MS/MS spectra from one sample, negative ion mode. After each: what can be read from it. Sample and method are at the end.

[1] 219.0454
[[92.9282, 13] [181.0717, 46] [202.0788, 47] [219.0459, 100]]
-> Best ion formula, uncertain: C6H14ClO6-. What was isolated is the M+2 isotope of that ion.

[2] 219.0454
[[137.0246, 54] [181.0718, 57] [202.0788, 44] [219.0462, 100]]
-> Best ion formula, uncertain: C6H14ClO6-. What was isolated is the M+2 isotope of that ion.

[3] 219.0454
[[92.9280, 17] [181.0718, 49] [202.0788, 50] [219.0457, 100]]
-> Best ion formula, uncertain: C6H14ClO6-. What was isolated is the M+2 isotope of that ion.

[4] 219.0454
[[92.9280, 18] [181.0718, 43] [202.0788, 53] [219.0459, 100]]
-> Best ion formula, uncertain: C6H14ClO6-. What was isolated is the M+2 isotope of that ion.

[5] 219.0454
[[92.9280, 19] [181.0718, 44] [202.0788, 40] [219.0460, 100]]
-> Best ion formula, uncertain: C6H14ClO6-. What was isolated is the M+2 isotope of that ion.

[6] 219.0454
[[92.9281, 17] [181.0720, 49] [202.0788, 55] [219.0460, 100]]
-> Best ion formula, uncertain: C6H14ClO6-. What was isolated is the M+2 isotope of that ion.

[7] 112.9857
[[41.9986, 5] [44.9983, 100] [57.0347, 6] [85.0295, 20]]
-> Unknown.

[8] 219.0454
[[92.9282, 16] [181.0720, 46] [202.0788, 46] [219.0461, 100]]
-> Best ion formula, uncertain: C6H14ClO6-. What was isolated is the M+2 isotope of that ion.

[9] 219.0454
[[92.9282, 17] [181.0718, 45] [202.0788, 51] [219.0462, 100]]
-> Best ion formula, uncertain: C6H14ClO6-. What was isolated is the M+2 isotope of that ion.

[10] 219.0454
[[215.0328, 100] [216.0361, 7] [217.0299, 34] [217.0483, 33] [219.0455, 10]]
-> Best ion formula, uncertain: C6H14ClO6-. What was isolated is the M+2 isotope of that ion.

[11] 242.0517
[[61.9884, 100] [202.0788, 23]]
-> Candidate ion formulas, none certain: C6H12NO9- (53% of fragment height). Neutral losses: C6H12O6 to 61.9884.

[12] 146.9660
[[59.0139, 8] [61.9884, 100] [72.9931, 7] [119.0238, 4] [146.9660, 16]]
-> Not annotated.

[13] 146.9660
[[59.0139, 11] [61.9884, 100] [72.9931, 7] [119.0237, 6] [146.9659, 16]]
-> Unknown.

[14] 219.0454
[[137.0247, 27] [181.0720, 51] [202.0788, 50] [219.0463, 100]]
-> Best ion formula, uncertain: C6H14ClO6-. What was isolated is the M+2 isotope of that ion.

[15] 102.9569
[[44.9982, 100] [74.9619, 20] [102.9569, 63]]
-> Likely salt cluster ion: CHO2ClNa-.

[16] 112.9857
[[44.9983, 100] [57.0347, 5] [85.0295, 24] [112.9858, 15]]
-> Best ion formula, uncertain: C2F3O2-. Much of the strong signal is not assigned to this ion.

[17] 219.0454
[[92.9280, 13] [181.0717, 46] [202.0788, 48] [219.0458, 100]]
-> Best ion formula, uncertain: C6H14ClO6-. What was isolated is the M+2 isotope of that ion.

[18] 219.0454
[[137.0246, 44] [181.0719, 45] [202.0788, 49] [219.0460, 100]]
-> Best ion formula, uncertain: C6H14ClO6-. What was isolated is the M+2 isotope of that ion.

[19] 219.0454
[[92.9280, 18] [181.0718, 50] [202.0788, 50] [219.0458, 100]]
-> Best ion formula, uncertain: C6H14ClO6-. What was isolated is the M+2 isotope of that ion.

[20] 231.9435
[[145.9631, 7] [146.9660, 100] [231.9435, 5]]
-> Likely salt cluster ion: N3O9Na2-. A better scan would help confirm this.

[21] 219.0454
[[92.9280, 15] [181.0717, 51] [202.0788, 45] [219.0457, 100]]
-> Best ion formula, uncertain: C6H14ClO6-. What was isolated is the M+2 isotope of that ion.

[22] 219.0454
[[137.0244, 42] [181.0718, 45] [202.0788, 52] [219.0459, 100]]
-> Best ion formula, uncertain: C6H14ClO6-. What was isolated is the M+2 isotope of that ion.
